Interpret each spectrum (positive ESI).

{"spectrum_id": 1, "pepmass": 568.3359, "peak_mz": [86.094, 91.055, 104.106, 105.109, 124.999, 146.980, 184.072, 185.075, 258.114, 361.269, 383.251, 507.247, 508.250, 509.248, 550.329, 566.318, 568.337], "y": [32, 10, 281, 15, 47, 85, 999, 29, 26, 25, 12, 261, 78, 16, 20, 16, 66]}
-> Probably LPC 22:6, C30H50NO7P, as [M+H]+. Estimated probability 0.81. Elutes at 382 s.
Annotated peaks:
- 568.337: C30H51NO7P+ (precursor)
- 184.072: C5H15NO4P+
- 124.999: C2H6O4P+
- 104.106: C5H14NO+

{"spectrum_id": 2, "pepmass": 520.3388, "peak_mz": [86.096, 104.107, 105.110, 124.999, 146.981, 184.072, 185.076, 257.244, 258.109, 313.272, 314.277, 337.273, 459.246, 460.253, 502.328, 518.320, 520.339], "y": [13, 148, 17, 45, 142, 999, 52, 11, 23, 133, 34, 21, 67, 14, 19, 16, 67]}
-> A weak lead: LPC 18:2, C26H50NO7P, [M+H]+. Estimated probability 0.54. Elutes at 387 s.
Annotated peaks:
- 520.339: C26H51NO7P+ (precursor)
- 313.272: C19H37O3+
- 184.072: C5H15NO4P+
- 124.999: C2H6O4P+
- 104.107: C5H14NO+

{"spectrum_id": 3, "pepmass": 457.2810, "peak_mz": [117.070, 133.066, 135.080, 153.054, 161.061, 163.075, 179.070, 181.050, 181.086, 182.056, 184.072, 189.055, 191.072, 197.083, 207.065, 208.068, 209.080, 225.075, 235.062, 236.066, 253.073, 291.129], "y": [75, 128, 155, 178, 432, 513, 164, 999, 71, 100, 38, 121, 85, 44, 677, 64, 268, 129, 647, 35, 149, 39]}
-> Best ion formula, uncertain: C24H41O8+. Estimated probability 0.69. Elutes at 420 s.
Annotated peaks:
- 225.075: C11H13O5+
- 209.080: C11H13O4+
- 207.065: C11H11O4+
- 189.055: C11H9O3+
- 181.086: C10H13O3+
- 181.050: C9H9O4+
- 179.070: C10H11O3+
- 163.075: C10H11O2+
- 153.054: C8H9O3+
- 135.080: C9H11O+
- 133.066: C9H9O+
- 117.070: C9H9+

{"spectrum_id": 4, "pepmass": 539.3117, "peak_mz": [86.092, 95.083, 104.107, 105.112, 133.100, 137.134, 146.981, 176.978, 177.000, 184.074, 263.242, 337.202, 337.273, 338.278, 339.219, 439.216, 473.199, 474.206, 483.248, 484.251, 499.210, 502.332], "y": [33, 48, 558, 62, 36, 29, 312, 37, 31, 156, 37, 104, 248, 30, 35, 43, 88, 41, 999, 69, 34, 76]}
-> Best ion formula, uncertain: C27H48NaO9+. This ion alone may not settle the call. Much of the strong signal is not assigned to this ion. Elutes at 383 s.

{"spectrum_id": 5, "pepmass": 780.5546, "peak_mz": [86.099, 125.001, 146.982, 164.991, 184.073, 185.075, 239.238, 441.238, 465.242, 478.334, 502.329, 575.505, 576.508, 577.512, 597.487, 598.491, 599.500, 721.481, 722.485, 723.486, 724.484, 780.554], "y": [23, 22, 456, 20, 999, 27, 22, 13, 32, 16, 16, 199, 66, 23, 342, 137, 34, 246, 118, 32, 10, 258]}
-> A weak lead: PC 36:5, C44H78NO8P, [M+H]+. Estimated probability 0.58. Elutes at 452 s.
Annotated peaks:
- 780.554: C44H79NO8P+ (precursor)
- 721.481: C41H70O8P+
- 575.505: C37H67O4+
- 146.982: C4H4O4P+

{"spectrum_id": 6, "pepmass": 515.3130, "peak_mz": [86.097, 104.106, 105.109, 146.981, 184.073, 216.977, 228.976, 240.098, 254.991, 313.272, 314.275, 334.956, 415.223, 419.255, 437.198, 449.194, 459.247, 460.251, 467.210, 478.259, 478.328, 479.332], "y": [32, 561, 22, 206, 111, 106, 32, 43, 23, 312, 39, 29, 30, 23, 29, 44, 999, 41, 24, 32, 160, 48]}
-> Losses from the precursor: C4H8 to 459.247. By mass alone: 104.106 C5H14NO+. Elutes at 394 s.

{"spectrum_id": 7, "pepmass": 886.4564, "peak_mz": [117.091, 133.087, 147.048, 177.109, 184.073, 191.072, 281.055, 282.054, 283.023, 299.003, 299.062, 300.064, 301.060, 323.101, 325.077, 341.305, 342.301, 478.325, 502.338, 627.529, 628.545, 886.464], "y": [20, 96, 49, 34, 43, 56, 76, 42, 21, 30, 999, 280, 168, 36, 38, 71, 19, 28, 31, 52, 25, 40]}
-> Reads as siloxane background ion. Estimated probability 0.95. Elutes at 439 s.

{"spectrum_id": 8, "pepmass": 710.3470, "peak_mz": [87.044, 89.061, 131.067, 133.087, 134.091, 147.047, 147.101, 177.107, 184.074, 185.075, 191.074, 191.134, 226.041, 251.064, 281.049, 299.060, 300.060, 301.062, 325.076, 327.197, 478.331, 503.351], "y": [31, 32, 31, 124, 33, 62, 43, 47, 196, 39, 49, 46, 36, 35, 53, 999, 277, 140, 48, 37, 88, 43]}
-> Reads as siloxane background ion. Estimated probability 0.95. Elutes at 443 s.

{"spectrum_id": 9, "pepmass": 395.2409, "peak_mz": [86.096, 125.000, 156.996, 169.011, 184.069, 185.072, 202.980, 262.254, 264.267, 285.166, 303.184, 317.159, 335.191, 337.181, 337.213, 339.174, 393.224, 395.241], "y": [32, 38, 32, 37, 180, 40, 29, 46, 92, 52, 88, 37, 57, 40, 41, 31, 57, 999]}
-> Losses from the precursor: C4H8 to 339.174. By mass alone: 86.096 C5H12N+. Elutes at 453 s.

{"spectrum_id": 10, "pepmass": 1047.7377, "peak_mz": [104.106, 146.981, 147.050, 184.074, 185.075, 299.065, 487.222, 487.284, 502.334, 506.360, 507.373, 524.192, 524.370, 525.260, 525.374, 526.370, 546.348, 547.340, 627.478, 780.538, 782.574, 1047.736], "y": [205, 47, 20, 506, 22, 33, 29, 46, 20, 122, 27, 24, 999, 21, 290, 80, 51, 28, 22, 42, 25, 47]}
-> Composition C52H109N2O14P2+; not identified further. Much of the strong signal is not assigned to this ion. Elutes at 436 s.

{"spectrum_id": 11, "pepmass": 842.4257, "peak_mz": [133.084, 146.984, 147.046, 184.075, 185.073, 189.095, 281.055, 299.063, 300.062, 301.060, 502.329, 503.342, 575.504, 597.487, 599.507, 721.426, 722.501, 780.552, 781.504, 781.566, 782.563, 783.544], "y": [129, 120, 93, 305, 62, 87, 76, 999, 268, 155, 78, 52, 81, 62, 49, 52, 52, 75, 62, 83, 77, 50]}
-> Reads as siloxane background ion. Estimated probability 0.95. Elutes at 441 s.

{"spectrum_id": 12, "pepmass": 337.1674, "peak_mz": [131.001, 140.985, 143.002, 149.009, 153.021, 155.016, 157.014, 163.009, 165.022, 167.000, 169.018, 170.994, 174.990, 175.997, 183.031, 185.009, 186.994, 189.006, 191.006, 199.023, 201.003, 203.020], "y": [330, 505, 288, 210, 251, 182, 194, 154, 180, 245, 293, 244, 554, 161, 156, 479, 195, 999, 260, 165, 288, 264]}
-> Reads as metal adduct ion. Estimated probability 0.71. Elutes at 474 s.

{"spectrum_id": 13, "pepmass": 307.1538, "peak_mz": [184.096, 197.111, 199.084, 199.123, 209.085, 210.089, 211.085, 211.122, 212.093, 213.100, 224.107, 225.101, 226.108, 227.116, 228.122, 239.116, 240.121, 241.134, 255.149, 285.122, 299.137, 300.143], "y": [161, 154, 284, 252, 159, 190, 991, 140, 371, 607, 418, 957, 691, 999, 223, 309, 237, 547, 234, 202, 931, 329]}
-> Reads as metal adduct ion. Estimated probability 0.74. Elutes at 397 s.

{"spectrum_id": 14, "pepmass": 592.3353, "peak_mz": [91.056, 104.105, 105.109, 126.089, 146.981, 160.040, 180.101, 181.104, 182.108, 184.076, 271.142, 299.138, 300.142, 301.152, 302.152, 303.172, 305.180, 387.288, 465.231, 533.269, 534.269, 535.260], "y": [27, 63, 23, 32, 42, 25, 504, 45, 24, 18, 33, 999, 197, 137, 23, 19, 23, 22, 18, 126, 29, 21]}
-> A weak lead: LPC 22:5, C30H52NO7P, [M+Na]+. This scan alone may not settle the call. Estimated probability 0.70. Elutes at 391 s.
Annotated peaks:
- 180.101: C10H14NO2+
- 146.981: C2H5NaO4P+

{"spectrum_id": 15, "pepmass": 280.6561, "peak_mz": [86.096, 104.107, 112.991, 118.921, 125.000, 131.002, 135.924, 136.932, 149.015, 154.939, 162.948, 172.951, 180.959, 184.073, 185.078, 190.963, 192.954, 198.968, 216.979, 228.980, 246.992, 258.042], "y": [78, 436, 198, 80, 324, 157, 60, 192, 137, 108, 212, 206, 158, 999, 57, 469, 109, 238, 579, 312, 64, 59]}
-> No annotation. Elutes at 404 s.

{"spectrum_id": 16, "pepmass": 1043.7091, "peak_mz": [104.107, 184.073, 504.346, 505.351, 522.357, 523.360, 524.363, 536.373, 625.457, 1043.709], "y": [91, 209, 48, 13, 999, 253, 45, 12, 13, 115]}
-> Composition C52H105N2O14P2+; not identified further. Much of the strong signal is not assigned to this ion. Elutes at 403 s.

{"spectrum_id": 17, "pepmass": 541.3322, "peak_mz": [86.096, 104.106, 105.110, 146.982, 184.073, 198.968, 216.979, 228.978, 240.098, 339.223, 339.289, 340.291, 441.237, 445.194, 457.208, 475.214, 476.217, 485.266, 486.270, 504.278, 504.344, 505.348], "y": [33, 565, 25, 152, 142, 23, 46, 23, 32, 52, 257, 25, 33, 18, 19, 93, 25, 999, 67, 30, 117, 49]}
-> Losses from the precursor: C4H8 to 485.266. By mass alone: 104.106 C5H14NO+. Elutes at 404 s.

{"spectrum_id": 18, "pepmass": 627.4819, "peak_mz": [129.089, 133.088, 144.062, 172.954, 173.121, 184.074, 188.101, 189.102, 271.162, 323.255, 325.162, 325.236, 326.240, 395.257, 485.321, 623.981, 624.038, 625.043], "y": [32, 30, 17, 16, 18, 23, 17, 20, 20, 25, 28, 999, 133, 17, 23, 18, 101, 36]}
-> Best ion formula, uncertain: C34H68NaO8+. Estimated probability 0.76. Elutes at 426 s.

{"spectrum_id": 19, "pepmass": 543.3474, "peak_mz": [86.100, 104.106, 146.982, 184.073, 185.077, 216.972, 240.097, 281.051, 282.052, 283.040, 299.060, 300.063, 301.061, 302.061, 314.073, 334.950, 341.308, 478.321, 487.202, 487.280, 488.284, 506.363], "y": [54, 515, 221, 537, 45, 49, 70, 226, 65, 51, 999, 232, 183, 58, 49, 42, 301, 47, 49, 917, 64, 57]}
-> Losses from the precursor: C4H8 to 487.280. By mass alone: 104.106 C5H14NO+. Elutes at 437 s.

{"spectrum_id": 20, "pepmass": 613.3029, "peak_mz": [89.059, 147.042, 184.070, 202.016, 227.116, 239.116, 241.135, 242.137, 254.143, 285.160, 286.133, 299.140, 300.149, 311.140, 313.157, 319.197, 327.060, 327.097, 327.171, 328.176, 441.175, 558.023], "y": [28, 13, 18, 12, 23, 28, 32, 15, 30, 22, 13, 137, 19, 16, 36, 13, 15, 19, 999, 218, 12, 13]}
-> Best ion formula, uncertain: C35H41N4O6+. Likely class: Tetrapyrroles and derivatives. Estimated probability 0.83. Elutes at 433 s.

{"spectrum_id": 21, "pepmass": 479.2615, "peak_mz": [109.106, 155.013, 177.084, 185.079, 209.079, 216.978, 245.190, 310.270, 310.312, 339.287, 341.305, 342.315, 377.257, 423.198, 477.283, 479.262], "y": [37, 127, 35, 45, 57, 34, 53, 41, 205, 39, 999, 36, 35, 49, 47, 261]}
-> Composition C24H40NaO8+; not identified further. This ion alone may not settle the call. Much of the strong signal is not assigned to this ion. Elutes at 421 s.

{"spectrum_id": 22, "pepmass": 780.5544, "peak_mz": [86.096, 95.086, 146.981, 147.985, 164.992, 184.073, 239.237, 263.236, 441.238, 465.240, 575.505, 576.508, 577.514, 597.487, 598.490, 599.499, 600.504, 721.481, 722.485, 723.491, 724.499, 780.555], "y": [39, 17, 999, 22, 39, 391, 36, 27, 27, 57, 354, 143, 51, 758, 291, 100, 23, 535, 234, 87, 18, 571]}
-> Best ion formula, uncertain: C44H79NO8P+. Likely class: Glycerophospholipids. Estimated probability 0.58. Elutes at 474 s.
Annotated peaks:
- 780.555: C44H79NO8P+ (precursor)
- 721.481: C41H70O8P+
- 575.505: C37H67O4+
- 465.240: C25H38O6P+

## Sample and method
Organism or sample type: Homo sapiens
MS platform: maXis
Material: plasma
Study: S aureus infection biomarkers
Tags: GNPS, Metabolomics, plasma, human
MassIVE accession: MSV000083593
